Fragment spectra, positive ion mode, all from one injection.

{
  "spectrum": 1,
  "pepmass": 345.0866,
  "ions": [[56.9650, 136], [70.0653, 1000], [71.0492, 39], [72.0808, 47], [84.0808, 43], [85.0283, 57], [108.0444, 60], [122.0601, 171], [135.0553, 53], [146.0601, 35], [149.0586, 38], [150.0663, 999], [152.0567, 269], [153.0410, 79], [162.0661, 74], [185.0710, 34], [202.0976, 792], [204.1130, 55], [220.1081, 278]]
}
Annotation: Candidate ion formulas, none certain: C15H14ClN6O2+ (93% of fragment height); C12H17N4O6S+ (86% of fragment height). If right, neutral C15H13ClN6O2, [M+H]+. Under C15H14ClN6O2+: fragment formulas: 202.0976 C11H12N3O+, 162.0661 C8H8N3O+, 153.0410 C5H5N4O2+, 152.0567 C5H6N5O+, 150.0663 C7H8N3O+, 135.0553 C7H7N2O+, 122.0601 C7H8NO+, 108.0444 C6H6NO+, 85.0283 C4H5O2+, 84.0808 C5H10N+, 70.0653 C4H8N+. CE 60.

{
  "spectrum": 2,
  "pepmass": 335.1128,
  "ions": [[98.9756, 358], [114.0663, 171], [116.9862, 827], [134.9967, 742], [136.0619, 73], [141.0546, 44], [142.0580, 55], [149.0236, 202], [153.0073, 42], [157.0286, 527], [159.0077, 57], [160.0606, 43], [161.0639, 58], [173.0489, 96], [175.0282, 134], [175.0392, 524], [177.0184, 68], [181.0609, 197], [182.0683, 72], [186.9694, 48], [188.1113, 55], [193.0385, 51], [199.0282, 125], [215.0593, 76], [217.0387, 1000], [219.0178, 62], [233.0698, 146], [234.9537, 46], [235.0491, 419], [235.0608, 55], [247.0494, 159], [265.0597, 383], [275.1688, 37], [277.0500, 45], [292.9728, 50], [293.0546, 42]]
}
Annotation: Probably not a sample metabolite as such: calcium adduct ion, CaC11H23N2O7+. (p = 0.56). CE 25.

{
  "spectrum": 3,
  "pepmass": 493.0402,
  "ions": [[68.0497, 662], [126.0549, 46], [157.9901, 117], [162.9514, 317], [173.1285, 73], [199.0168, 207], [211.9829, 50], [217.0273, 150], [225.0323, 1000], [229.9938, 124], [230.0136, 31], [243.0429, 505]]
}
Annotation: Small ions: 173.1285 C8H17N2O2+, 68.0497 C4H6N+. CE 40.

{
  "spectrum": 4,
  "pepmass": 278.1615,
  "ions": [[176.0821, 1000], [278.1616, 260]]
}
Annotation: Unknown. CE 25.

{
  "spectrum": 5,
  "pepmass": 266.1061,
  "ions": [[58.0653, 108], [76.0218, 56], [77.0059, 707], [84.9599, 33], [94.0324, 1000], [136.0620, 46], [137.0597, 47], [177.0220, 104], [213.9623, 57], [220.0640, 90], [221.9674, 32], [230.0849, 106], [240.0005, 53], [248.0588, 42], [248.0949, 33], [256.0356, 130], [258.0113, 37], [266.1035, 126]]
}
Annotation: Candidate ion formulas, none certain: C10H20NO5S+ (70% of fragment height). If right, neutral C10H19NO5S, [M+H]+. Under C10H20NO5S+: assigned ions: 230.0849 C10H16NO3S+, 220.0640 C8H14NO4S+, 177.0220 C6H9O4S+, 137.0597 C8H9O2+, 94.0324 C2H8NOS+, 77.0059 C2H5OS+, 76.0218 C2H6NS+, 58.0653 C3H8N+. Precursor loses 2 H2O to 230.0849. CE 20.

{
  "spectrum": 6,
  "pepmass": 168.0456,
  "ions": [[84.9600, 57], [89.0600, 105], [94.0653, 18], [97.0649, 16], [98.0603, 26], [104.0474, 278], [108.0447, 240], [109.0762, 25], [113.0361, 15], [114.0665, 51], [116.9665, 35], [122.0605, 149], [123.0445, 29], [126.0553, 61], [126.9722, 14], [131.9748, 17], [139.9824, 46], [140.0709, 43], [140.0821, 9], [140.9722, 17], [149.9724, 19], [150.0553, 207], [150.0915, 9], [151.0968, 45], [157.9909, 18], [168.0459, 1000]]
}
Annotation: Ion formula probably C6H11NNaOS+. The call may need more than this one scan. CE 20.

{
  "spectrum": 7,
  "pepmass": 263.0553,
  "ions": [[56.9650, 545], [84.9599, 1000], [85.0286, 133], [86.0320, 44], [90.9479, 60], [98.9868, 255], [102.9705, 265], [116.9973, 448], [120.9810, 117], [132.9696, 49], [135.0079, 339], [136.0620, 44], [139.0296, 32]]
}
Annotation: Precursor loses C6H10O4 to 116.9973. Small ions: 85.0286 C4H5O2+. CE 60.

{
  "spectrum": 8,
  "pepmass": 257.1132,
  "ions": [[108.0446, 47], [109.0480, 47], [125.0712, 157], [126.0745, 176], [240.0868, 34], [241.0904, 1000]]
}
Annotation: The ion is C11H17N2O5+. Another ion of the same compound would help confirm this. Some main peaks are unassigned, so the spectrum may be mixed. CE 20.

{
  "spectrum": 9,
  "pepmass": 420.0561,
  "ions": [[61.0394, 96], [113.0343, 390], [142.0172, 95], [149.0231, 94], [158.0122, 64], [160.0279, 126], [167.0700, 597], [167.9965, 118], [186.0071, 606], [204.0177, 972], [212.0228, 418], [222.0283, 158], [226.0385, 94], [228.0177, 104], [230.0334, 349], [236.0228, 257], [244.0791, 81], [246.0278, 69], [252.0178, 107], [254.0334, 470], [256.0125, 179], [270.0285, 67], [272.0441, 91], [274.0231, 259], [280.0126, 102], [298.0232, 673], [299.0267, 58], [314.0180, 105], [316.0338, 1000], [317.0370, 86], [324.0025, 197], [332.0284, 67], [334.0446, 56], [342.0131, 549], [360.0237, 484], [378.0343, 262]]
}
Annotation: Candidate ion formulas, none certain: C19H13ClF2N3O4+ (100% of fragment height); C18H13F2N3O5P+ (100% of fragment height). If right, neutral C19H12ClF2N3O4, [M+H]+. Under C19H13ClF2N3O4+: main product ions: 378.0343 C18H11ClF2NO4+, 360.0237 C18H9ClF2NO3+, 342.0131 C18H7ClF2NO2+, 334.0446 C17H11ClF2NO2+, 332.0284 C17H9ClF2NO2+, 316.0338 C17H9ClF2NO+, 314.0180 C17H7ClF2NO+, 298.0232 C17H7ClF2N+, 280.0126 C11H7ClN3O4+, 274.0231 C15H7ClF2N+, 270.0285 C10H9ClN3O4+, 256.0125 C9H7ClN3O4+, 246.0278 C8H9ClN3O4+, 167.0700 C9H11O3+, 149.0231 C8H5O3+, 113.0343 C4H5N2O2+. CE 30.

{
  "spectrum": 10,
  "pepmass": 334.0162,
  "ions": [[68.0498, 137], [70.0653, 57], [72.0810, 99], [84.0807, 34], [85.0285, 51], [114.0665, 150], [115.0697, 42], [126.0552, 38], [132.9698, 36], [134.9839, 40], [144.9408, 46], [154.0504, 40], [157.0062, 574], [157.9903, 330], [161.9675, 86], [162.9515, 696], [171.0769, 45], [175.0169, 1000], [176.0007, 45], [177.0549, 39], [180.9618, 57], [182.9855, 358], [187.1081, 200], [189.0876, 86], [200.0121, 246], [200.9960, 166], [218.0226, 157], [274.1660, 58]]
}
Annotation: Small ions: 114.0665 C4H8N3O+, 85.0285 C4H5O2+, 72.0810 C4H10N+, 70.0653 C4H8N+, 68.0498 C4H6N+. CE 30.

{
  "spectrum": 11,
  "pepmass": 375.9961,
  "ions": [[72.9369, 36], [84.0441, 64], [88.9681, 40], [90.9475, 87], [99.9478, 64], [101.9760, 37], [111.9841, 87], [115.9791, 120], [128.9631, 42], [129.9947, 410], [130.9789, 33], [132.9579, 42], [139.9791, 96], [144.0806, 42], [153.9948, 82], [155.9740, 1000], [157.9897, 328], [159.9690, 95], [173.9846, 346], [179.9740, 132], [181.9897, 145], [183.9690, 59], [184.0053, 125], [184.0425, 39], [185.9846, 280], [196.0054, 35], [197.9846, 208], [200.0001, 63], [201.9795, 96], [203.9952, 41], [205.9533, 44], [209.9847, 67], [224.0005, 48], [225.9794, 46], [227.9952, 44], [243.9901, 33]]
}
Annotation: Likely inorganic or metal-containing ion. (p = 0.65). CE 50.

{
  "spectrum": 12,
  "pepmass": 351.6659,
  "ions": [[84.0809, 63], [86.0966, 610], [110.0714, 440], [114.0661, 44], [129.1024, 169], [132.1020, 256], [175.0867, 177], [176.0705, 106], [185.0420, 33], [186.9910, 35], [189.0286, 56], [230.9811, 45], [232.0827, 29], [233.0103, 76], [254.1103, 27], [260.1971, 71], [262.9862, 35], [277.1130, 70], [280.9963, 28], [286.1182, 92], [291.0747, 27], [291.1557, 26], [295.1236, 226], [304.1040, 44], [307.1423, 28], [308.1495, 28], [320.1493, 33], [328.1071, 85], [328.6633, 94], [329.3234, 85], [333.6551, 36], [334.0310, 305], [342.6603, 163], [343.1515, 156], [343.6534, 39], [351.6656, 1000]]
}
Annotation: Small ions: 132.1020 C6H14NO2+, 129.1024 C6H13N2O+, 114.0661 C4H8N3O+, 110.0714 C5H8N3+, 86.0966 C5H12N+, 84.0809 C5H10N+. Possible markers: 110.0714 (histidine immonium), 86.0966 (leucine or isoleucine immonium). CE 20.

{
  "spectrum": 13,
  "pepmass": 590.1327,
  "ions": [[55.0180, 226, "C3H3O+"], [68.0496, 123, "C4H6N+"], [69.0335, 107, "C4H5O+"], [74.0061, 510, "C2H4NS+"], [78.9671, 80], [81.0337, 233, "C5H5O+"], [84.0446, 824, "C4H6NO+"], [85.0396, 74, "C3H5N2O+"], [95.0128, 88, "C5H3O2+"], [96.0446, 141, "C5H6NO+"], [97.0286, 876, "C5H5O2+"], [98.0601, 128, "C5H8NO+"], [109.0286, 156, "C6H5O2+"], [112.0396, 333, "C5H6NO2+"], [114.0007, 76], [114.0551, 227, "C5H8NO2+"], [126.0549, 84, "C6H8NO2+"], [130.0500, 1000, "C5H8NO3+"], [131.0452, 97, "C4H7N2O3+"], [134.0602, 451, "C8H8NO+"], [136.0756, 112, "C8H10NO+"], [140.0165, 207], [142.0321, 86], [142.0499, 147], [148.0757, 87, "C9H10NO+"], [154.0499, 72], [160.0063, 121], [162.0551, 313, "C9H8NO2+"], [164.0708, 271, "C9H10NO2+"], [177.0329, 158], [180.0657, 103], [186.0219, 69], [192.0656, 219], [208.0606, 312], [238.0711, 70], [243.0434, 129]]
}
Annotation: Ion formula probably C26H23F3N5O6S+. (p = 0.51). CE 60.

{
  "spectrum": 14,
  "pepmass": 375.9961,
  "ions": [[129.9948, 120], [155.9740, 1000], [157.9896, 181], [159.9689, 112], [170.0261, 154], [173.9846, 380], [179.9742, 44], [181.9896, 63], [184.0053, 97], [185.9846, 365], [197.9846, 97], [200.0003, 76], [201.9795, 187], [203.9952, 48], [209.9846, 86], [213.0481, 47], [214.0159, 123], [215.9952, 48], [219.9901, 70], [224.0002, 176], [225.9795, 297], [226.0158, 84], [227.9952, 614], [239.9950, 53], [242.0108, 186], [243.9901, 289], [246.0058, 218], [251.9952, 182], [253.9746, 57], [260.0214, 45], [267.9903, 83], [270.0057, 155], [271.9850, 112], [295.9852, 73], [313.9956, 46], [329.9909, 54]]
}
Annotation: Probably not a sample metabolite as such: iron adduct ion, FeC8H17N2O9Cl+. (p = 0.73). CE 30.

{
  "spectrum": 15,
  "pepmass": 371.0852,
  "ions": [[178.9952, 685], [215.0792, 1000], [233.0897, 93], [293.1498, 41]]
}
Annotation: Candidate ion formulas, none certain: C16H16N2NaO7+ (79% of fragment height); C16H14F3N2O5+ (79% of fragment height). CE 15.

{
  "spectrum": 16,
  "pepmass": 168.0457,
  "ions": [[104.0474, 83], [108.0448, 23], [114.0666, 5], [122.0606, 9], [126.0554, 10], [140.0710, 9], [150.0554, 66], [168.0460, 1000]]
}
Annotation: Unassigned. CE 10.

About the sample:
Organism listed for the study: Homo sapiens
Data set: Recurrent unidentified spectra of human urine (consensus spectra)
